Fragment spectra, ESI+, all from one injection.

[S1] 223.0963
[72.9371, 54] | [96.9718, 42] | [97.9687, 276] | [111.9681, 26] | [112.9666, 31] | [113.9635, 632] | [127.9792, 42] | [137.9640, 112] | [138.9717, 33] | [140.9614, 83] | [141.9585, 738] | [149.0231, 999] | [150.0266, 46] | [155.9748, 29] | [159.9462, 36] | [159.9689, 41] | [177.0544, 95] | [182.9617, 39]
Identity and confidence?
[M+H]+ of C12H14O4; best candidate, uncertain: Diethyl phthalate, CCOC(=O)c1ccccc1C(=O)OCC. Much of the strong signal is not assigned to this ion. RT 10.4 min.

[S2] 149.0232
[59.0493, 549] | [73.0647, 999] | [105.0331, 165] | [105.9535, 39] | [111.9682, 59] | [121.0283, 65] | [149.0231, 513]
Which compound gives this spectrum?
Ion formula probably C8H5O3+. May be an in-source fragment. Much of the strong signal is not assigned to this ion. RT 10.5 min.

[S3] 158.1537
[53.9530, 10] | [57.0699, 17] = C4H9+ | [59.0492, 26] = C3H7O+ loss of C6H13N | [73.0642, 14] = C4H9O+ loss of C5H11N | [74.0600, 10] = C3H8NO+ loss of C6H12 | [75.0261, 139] | [76.9326, 17] | [81.0698, 12] = C6H9+ loss of C3H11NO | [95.0852, 49] = C7H11+ loss of C2H9NO | [97.0647, 10] | [98.0598, 12] | [102.0912, 243] = C5H12NO+ loss of C4H8 | [112.0756, 54] | [115.9644, 12] | [117.0697, 19] | [117.0909, 13] | [117.9597, 87] | [158.1537, 999] = C9H20NO+ precursor
Which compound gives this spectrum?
Likely formula C9H19NO ([M+H]+, ion C9H20NO+). (p = 0.80). RT 10.5 min.

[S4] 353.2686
[67.0543, 282] = C5H7+ | [81.0699, 565] = C6H9+ | [89.0597, 435] | [93.0699, 472] = C7H9+ | [95.0854, 480] = C7H11+ | [107.0856, 295] = C8H11+ | [109.1011, 401] = C8H13+ | [121.1009, 398] = C9H13+ | [131.0850, 265] = C10H11+ | [135.1167, 230] = C10H15+ | [145.1013, 313] = C11H13+ | [173.1326, 237] = C13H17+ | [201.1636, 999] | [202.1662, 284] | [243.2108, 586] = C18H27+ | [253.1948, 237] = C19H25+ | [261.2213, 399] = C18H29O+ loss of C3H8O3 | [271.2051, 424] = C19H27O+ loss of C2H10O3
What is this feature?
Ion formula C21H37O4+; adduct and structure open. (p = 1.00). RT 10.6 min.

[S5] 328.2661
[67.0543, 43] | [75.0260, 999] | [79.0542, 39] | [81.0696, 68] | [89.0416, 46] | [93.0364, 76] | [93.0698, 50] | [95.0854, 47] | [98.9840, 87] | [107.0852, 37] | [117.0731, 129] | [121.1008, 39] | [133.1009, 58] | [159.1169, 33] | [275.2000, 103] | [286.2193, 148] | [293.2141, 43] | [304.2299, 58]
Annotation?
Mass differences fit C3H6 to 286.2193. Low-mass fragments fit 93.0698 C7H9+, 81.0696 C6H9+. Candidate ion formulas, none certain: C19H38NOS+ (81% of fragment height). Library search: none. RT 10.5 min.

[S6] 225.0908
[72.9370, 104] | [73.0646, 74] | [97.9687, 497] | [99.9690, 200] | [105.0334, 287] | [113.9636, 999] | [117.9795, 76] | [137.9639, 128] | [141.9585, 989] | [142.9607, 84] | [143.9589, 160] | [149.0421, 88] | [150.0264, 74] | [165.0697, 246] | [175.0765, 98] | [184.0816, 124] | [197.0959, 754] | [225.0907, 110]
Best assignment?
Ion formula probably C15H13O2+. A better scan would help confirm this. Much of the strong signal is not assigned to this ion. RT 10.6 min.

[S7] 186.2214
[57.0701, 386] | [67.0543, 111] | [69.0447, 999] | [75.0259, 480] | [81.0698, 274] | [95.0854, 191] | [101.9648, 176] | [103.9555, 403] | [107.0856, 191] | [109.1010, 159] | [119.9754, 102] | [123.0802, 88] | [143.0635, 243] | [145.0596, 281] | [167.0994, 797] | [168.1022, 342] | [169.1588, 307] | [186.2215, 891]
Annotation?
Ion formula probably C12H28N+. A better scan would help confirm this. Much of the strong signal is not assigned to this ion. RT 10.5 min.

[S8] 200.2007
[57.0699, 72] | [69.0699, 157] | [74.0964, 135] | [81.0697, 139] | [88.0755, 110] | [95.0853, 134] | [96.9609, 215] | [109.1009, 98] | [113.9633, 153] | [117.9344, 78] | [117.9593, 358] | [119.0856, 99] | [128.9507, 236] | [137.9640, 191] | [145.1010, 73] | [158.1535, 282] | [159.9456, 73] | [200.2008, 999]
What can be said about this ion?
Likely formula C12H25NO ([M+H]+, ion C12H26NO+). RT 10.6 min.

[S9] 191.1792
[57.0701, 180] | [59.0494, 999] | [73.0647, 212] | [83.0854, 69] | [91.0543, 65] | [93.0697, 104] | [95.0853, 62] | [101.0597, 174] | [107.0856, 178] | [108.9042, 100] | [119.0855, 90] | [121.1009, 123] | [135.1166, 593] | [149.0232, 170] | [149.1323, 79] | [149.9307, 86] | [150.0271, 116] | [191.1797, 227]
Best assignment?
Ion formula C14H23+; adduct and structure open. May be an in-source fragment. Much of the strong signal is not assigned to this ion. RT 10.4 min.

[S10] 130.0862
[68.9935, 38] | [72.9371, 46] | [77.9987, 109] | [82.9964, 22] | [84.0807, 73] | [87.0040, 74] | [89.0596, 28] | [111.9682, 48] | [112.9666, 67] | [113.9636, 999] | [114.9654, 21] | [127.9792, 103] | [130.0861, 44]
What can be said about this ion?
Ion formula probably C6H12NO2+. This ion alone may not settle the call. Much of the strong signal is not assigned to this ion. RT 10.5 min.

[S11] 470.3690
[57.0699, 124] = C4H9+ | [63.9313, 23] | [69.0696, 23] | [71.0854, 195] = C5H11+ | [73.0283, 30] | [85.1010, 122] = C6H13+ | [87.0439, 101] = C4H7O2+ | [89.0596, 999] = C4H9O2+ | [95.0851, 30] | [117.0912, 27] | [133.0858, 404] = C6H13O3+ | [177.1118, 58] = C8H17O4+ | [294.7473, 29] | [396.1571, 26]
What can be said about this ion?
[M+NH4]+ of C23H48O8; a weak lead is CCCCCCCCCOCCOCCOCCOCCOCCOCCOCCO or something close to it. Class: Organooxygen compounds. (p = 0.52). RT 10.6 min.
Ranked candidates for C23H48O8 [M+NH4]+: CCCCCCCCCOCCOCCOCCOCCOCCOCCOCCO (0.41) | CCC(C)CCCCCOCCOCCOCCOCCOCCOCCOCCO (in silico) (0.03) | CC(C)CCCCCCOCCOCCOCCOCCOCCOCCOCCO (in silico) (0.03) | something else (0.53)

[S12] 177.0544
[73.0646, 47] | [75.0260, 121] | [118.0318, 174] | [120.0807, 86] | [149.0231, 999] = C8H5O3+ loss of C2H4 | [149.0957, 34] | [150.0267, 74]
Best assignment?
[M+H-H2O]+ of C10H10O4; best candidate, uncertain: Monoethyl phthalate, CCOC(=O)c1ccccc1C(=O)O. (p = 0.62). RT 10.5 min.
Ranked candidates for C10H10O4 [M+H-H2O]+: Monoethyl phthalate, CCOC(=O)c1ccccc1C(=O)O (0.62) | something else (0.38)

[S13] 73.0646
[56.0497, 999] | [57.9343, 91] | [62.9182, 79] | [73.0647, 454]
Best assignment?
Ion formula C4H9O+; adduct and structure open. May be an in-source fragment. RT 10.7 min.

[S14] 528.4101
[57.0701, 137] = C4H9+ | [71.0854, 129] = C5H11+ | [73.0645, 41] = C4H9O+ | [85.1010, 121] = C6H13+ | [87.0438, 69] = C4H7O2+ | [89.0595, 999] = C4H9O2+ | [105.0331, 33] | [117.0906, 55] = C6H13O2+ | [133.0857, 475] = C6H13O3+ | [149.0594, 54] = C9H9O2+ | [177.1117, 84] = C8H17O4+
Best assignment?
Likely CCCCCCCCCCOCCOCCOCCOCCOCCOCCOCCOCCO or a close isomer (C26H54O9, [M+NH4]+). (p = 0.71). RT 10.8 min.
Ranked candidates for C26H54O9 [M+NH4]+: CCCCCCCCCCOCCOCCOCCOCCOCCOCCOCCOCCO (0.71) | something else (0.29)

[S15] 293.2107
[67.0543, 337] = C5H7+ | [79.0541, 294] = C6H7+ | [81.0698, 359] = C6H9+ | [93.0699, 328] = C7H9+ | [95.0490, 393] = C6H7O+ | [95.0854, 292] = C7H11+ | [107.0491, 287] = C7H7O+ | [107.0854, 356] = C8H11+ | [133.1009, 338] = C10H13+ | [145.1011, 245] = C11H13+ | [149.0959, 365] = C10H13O+ | [151.1119, 308] = C10H15O+ | [156.9953, 673] | [157.0494, 999] | [163.1116, 385] = C11H15O+ | [177.1270, 243] = C12H17O+ | [275.2009, 543] = C18H27O2+ loss of H2O | [293.2105, 270] = C18H29O3+ precursor
Identity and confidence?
Ion formula C18H29O3+; adduct and structure open. (p = 1.00). RT 10.5 min.
Ranked candidates for C18H28O3 [M+H]+: FA 18:4+1O, CCC=CCC1C(=O)C=CC1CCCCCCCC(=O)O (0.07) | something else (0.93)

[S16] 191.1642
[57.0701, 171] = C4H9+ | [59.0493, 999] = C3H7O+ | [73.0647, 191] = C4H9O+ | [93.0696, 74] = C7H9+ loss of C3H14O3 | [95.0853, 69] = C7H11+ loss of C3H12O3 | [101.0596, 167] = C5H9O2+ loss of C5H14O | [105.0697, 33] | [107.0851, 159] = C8H11+ loss of C2H12O3 | [108.9040, 102] | [109.1011, 38] | [119.0853, 80] | [121.1008, 163] = C9H13+ loss of CH10O3 | [133.1007, 31] | [135.1165, 449] | [149.0228, 210] | [149.1326, 38] | [149.9305, 70] | [150.0266, 89]
Which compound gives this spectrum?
Likely formula C10H22O3 ([M+H]+, ion C10H23O3+). Class: Organooxygen compounds. (p = 0.90). RT 10.5 min.
Ranked candidates for C10H22O3 [M+H]+: 1-(1-butoxypropan-2-yloxy)propan-2-ol, CCCCOCC(C)OCC(C)O (0.17) | 3-(3-butoxypropoxy)propan-1-ol, CCCCOCCCOCCCO (in silico) (0.03) | something else (0.80)

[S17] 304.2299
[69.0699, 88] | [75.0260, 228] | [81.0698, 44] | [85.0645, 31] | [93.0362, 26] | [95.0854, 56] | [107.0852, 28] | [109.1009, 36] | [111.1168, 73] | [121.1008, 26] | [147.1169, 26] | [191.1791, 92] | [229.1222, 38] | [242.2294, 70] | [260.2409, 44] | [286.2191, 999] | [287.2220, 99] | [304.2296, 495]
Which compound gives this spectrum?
Mass differences fit H2O to 286.2191. Candidate ion formulas, none certain: C16H34NO2S+ (82% of fragment height). Top candidate: [M+H]+ of C16H33NO2S. If C16H34NO2S+: main product ions: 286.2191 C16H32NOS+, 260.2409 C15H34NS+, 191.1791 C14H23+, 111.1168 C8H15+, 95.0854 C7H11+, 81.0698 C6H9+, 75.0260 C3H7S+, 69.0699 C5H9+. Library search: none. RT 10.6 min.

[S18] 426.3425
[57.0699, 132] = C4H9+ | [59.0492, 80] = C3H7O+ | [71.0855, 176] = C5H11+ | [73.0282, 29] | [73.0642, 33] | [75.0258, 35] | [83.0850, 20] | [85.1010, 109] = C6H13+ | [87.0439, 37] | [89.0596, 999] = C4H9O2+ | [95.0854, 29] | [133.0856, 433] = C6H13O3+ | [177.1124, 90] = C8H17O4+ | [229.7418, 26] | [245.1877, 24] | [349.2880, 24]
What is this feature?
[M+NH4]+ of C21H44O7; a weak lead is CCCCCCCCCOCCOCCOCCOCCOCCOCCO or something close to it. Class: Organooxygen compounds. (p = 0.51). RT 10.6 min.
Ranked candidates for C21H44O7 [M+NH4]+: CCCCCCCCCOCCOCCOCCOCCOCCOCCO (0.37) | CC(C)CCCCCCOCCOCCOCCOCCOCCOCCO (in silico) (0.04) | something else (0.59)

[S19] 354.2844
[59.0494, 244] = C3H7O+ | [86.0597, 36] | [87.0441, 130] = C4H7O2+ | [89.0594, 29] | [93.0698, 28] | [95.0854, 32] | [103.0753, 999] = C5H11O2+ | [109.1011, 27] | [249.1152, 42] | [263.1063, 107] | [264.1139, 72] | [265.1096, 67] | [272.2087, 66] | [273.2201, 39] | [280.1089, 105] | [295.1327, 139] | [301.2172, 46] | [307.1198, 90]
Best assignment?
[M+NH4]+ of C17H36O6; best candidate, uncertain: CCCCOCCOCCOCOCCOCCOCCCC. (p = 0.50). RT 10.5 min.
Ranked candidates for C17H36O6 [M+NH4]+: CCCCOCCOCCOCOCCOCCOCCCC (0.50) | CC(C)COCCOCCOCOCCOCCOCC(C)C (0.06) | something else (0.44)

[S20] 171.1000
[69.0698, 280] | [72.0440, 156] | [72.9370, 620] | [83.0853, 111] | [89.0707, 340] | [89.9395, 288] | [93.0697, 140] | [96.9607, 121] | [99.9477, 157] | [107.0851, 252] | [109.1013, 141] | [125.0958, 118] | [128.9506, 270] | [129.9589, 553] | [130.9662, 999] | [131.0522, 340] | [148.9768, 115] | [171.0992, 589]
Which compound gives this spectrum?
Mass differences fit CH2O2 + H2O to 107.0851. Low-mass fragments fit 109.1013 C8H13+, 107.0851 C8H11+, 93.0697 C7H9+, 83.0853 C6H11+, 69.0698 C5H9+. No formula scored well. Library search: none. RT 10.5 min.

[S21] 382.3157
[57.0700, 146] = C4H9+ | [71.0854, 172] = C5H11+ | [73.0644, 29] | [81.0699, 32] | [85.1011, 145] = C6H13+ | [89.0596, 999] = C4H9O2+ | [107.0853, 29] | [109.1015, 31] | [115.0754, 110] = C6H11O2+ | [117.0797, 29] | [131.0856, 45] = C10H11+ | [133.0858, 462] = C6H13O3+ | [151.0965, 56] = C6H15O4+ | [193.1227, 60] = C12H17O2+ | [239.1497, 95] = C10H23O6+ | [287.2012, 30] | [309.1663, 30] | [341.0911, 36]
Identity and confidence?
[M+NH4]+ of C19H40O6; a weak lead is 3,6,9,12,15-Pentaoxatetracosan-1-ol, CCCCCCCCCOCCOCCOCCOCCOCCO or something close to it. Class: Organooxygen compounds. (p = 0.51). RT 10.6 min.
Ranked candidates for C19H40O6 [M+NH4]+: 3,6,9,12,15-Pentaoxatetracosan-1-ol, CCCCCCCCCOCCOCCOCCOCCOCCO (0.37) | CCC(C)CCCCCOCCOCCOCCOCCOCCO (0.07) | CCCCCCC(C)COCCOCCOCCOCCOCCO (0.07) | CCCC(C)CCCCOCCOCCOCCOCCOCCO (0.05) | CCCCCC(C)CCOCCOCCOCCOCCOCCO (0.05) | something else (0.39)

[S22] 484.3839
[57.0701, 124] = C4H9+ | [59.0494, 61] = C3H7O+ | [71.0855, 110] = C5H11+ | [73.0646, 25] | [83.0855, 25] | [85.1010, 124] = C6H13+ | [87.0439, 62] = C4H7O2+ | [89.0596, 999] = C4H9O2+ | [117.0907, 46] = C6H13O2+ | [133.0857, 511] = C6H13O3+ | [177.1122, 85] = C8H17O4+
Which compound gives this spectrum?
[M+NH4]+ of C24H50O8; a weak lead is CCCCCCCCCCOCCOCCOCCOCCOCCOCCOCCO or something close to it. Class: Organooxygen compounds. (p = 0.66). RT 10.8 min.
Ranked candidates for C24H50O8 [M+NH4]+: CCCCCCCCCCOCCOCCOCCOCCOCCOCCOCCO (0.66) | something else (0.34)

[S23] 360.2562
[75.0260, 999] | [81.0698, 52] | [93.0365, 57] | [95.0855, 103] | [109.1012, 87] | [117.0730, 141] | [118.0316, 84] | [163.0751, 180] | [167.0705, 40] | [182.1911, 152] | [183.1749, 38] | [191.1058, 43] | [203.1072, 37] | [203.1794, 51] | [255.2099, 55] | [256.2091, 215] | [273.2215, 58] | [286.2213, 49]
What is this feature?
Candidate ion formulas, none certain: C19H38NO3S+ (90% of fragment height). Top candidate: [M+H]+ of C19H37NO3S. If C19H38NO3S+: assigned ions: 273.2215 C19H29O+, 256.2091 C15H30NS+, 255.2099 C19H27+, 191.1058 C12H15O2+, 182.1911 C12H24N+, 167.0705 C9H11O3+, 163.0751 C10H11O2+, 118.0316 C4H8NOS+, 117.0730 C6H13S+, 109.1012 C8H13+, 95.0855 C7H11+, 93.0365 C3H9OS+, 81.0698 C6H9+, 75.0260 C3H7S+. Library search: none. RT 10.5 min.

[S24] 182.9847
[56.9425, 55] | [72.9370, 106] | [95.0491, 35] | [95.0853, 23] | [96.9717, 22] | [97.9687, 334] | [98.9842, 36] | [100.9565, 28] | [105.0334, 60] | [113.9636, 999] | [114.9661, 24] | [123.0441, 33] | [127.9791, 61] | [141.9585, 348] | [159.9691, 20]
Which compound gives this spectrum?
Likely inorganic or metal-containing ion. (p = 0.80). RT 10.7 min.

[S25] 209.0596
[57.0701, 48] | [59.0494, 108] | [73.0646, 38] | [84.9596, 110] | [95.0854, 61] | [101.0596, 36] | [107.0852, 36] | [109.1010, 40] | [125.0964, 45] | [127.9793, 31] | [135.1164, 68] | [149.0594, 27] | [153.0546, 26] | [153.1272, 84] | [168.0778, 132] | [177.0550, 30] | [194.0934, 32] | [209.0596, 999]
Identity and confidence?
Ion formula probably C14H9O2+. May be an in-source fragment. RT 10.4 min.

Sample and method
The study covers: Bacteria, Fungi
Acquired on: Q Exactive Plus
Extract: 50% methanol soak
Method: reverse phase LC-MS/MS, Q Exactive Plus
Material: wood shavings extract
Data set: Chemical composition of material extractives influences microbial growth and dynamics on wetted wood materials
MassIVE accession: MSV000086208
